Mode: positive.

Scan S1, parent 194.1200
	(194.1174, 100) C11H16NO2+ (precursor)
	(152.0705, 13) C8H10NO2+ (C3H6 lost)
	(135.0441, 44) C8H7O2+ (C3H9N lost)
	(135.0076, 18)
	(134.0600, 94) C8H8NO+ (C3H8O lost)
	(133.0647, 12) C9H9O+ (C2H7NO lost)
	(120.0443, 89) C7H6NO+ (C4H10O lost)
	(105.0332, 15) C7H5O+ (C4H11NO lost)
	(61.0400, 18)
	(58.0656, 12) C3H8N+
Call: Likely formula C11H15NO2 ([M+H]+, ion C11H16NO2+). Elutes at 65 s.

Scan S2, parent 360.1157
	(360.1179, 29) C15H19N3NaO6+ (precursor)
	(257.0343, 18)
	(245.0891, 22) C11H14N2NaO3+
	(239.0231, 9)
	(213.0484, 26) C6H10N2NaO5+
	(211.1446, 36)
	(183.1495, 10)
	(102.0913, 55) C5H12NO+
	(84.0808, 100) C5H10N+
	(61.0401, 22)
Call: Likely formula C15H19N3O6 ([M+Na]+, ion C15H19N3NaO6+). This ion alone may not settle the call. Elutes at 65 s.

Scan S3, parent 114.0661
	(114.0661, 100) C4H8N3O+ (precursor)
	(104.0817, 4)
	(96.0807, 1)
	(87.0441, 1)
	(86.0713, 10) C3H8N3+ (CO lost)
	(79.0543, 1)
	(72.9373, 1)
	(72.0446, 2) C3H6NO+ (CH2N2 lost)
	(69.0701, 2)
	(59.0496, 1) C3H7O+ (CHN3 lost)
Call: Tentatively Creatinine, CN1CC(=O)NC1=N (C4H7N3O, [M+H]+). Class: Carboxylic acids and derivatives. Elutes at 63 s.
Structure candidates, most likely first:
  Creatinine, CN1CC(=O)NC1=N as [M+H]+ 52%
  Creatine, CN(CC(=O)O)C(=N)N as [M+H-H2O]+ 7%
  other 41%

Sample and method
Sample origin: Homo sapiens
Instrument: Q Exactive
Preparation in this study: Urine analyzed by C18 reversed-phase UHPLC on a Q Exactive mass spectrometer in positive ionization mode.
Material: urine
Clinical group: type 1 diabetes
Method: C18 RP-UHPLC positive mode, Q Exactive
Data set: SEED Grants - - Urine
